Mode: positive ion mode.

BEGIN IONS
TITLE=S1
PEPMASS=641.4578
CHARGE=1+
441.279 6 C22H42NaO7+
469.311 8 C24H46NaO7+
641.456 999 C34H66NaO9+ (precursor)
END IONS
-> Likely formula C34H66O9 ([M+Na]+, ion C34H66NaO9+). Confidence 0.83. Retention time: 11.5 min.
Chance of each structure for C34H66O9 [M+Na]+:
- CCCCCCCCCCCC(=O)OCCOCCOCCOCCOCCOCCOC(=O)CCCCCCCCC (0.43)
- something else (0.57)

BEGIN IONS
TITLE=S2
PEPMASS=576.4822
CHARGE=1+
84.045 18
85.044 19
114.155 21
127.954 21
171.185 24
227.199 999 C14H27O2+
313.684 19
328.888 19
513.161 24
END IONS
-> Best ion formula, uncertain: C32H66NO7+. A better scan would help confirm this. Confidence 0.72. Retention time: 12.2 min.

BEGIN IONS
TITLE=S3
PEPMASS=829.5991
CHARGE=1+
629.420 11 C32H62NaO10+
630.422 7
829.596 999 C44H86NaO12+ (precursor)
END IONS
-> Likely formula C44H86O12 ([M+Na]+, ion C44H86NaO12+). Class: Glycerolipids. This ion alone may not settle the call. Confidence 0.87. Retention time: 12.5 min.

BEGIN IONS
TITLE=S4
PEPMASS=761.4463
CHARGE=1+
149.020 31
212.981 18
230.992 80 C6H8NaO6S+
249.003 61 C6H10NaO7S+
251.196 13
285.241 92 C17H33O3+
286.243 22
307.223 61 C17H32NaO3+
325.233 519 C17H34NaO4+
326.236 107
341.049 33
385.176 22
399.191 14
453.277 14
535.430 999 C31H60NaO5+
536.433 456
551.246 32
577.439 19
END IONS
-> Tentatively the lipid SQDG 28:0 (C37H70O12S, [M+Na]+). Confidence 0.69. Retention time: 12.6 min.

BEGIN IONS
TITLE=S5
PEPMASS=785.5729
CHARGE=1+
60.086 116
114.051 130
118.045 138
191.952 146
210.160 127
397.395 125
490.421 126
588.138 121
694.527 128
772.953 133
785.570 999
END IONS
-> Ion formula C42H82NaO11+; adduct and structure open. This ion alone may not settle the call. Retention time: 12.6 min.

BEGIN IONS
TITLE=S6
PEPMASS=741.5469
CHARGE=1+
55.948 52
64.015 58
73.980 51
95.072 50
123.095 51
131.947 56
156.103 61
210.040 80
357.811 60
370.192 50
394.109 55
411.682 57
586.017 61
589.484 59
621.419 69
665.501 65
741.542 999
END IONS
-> Best ion formula, uncertain: C40H78NaO10+. This ion alone may not settle the call. Retention time: 12.7 min.

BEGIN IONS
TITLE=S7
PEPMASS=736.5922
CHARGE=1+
61.015 18
62.082 16
83.094 16
119.014 17
208.234 18
210.763 17
227.199 985 C14H27O2+
255.230 999 C16H31O2+
322.056 20
323.317 21
345.739 16
438.323 28
484.220 18
END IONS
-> Likely formula C40H78O10 ([M+NH4]+, ion C40H82NO10+). Class: Glycerolipids. A better scan would help confirm this. Confidence 0.84. Retention time: 12.7 min.
Chance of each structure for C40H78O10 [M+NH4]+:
- CCCCCCCCCCCCCC(=O)OCCOCCOCCOCCOCCOCCOCCOC(=O)CCCCCCCCCCC (in silico) (0.15)
- something else (0.85)

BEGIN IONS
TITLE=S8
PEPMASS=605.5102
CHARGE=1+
305.243 16
323.253 999 C18H36NaO3+
605.506 679 C36H70NaO5+ (precursor)
END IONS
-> Best ion formula, uncertain: C36H70NaO5+. A better scan would help confirm this. Confidence 0.79. Retention time: 13.0 min.

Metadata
Source given for the study: environmental samples
Mass spectrometer: LTQ Orbitrap Elite
Sample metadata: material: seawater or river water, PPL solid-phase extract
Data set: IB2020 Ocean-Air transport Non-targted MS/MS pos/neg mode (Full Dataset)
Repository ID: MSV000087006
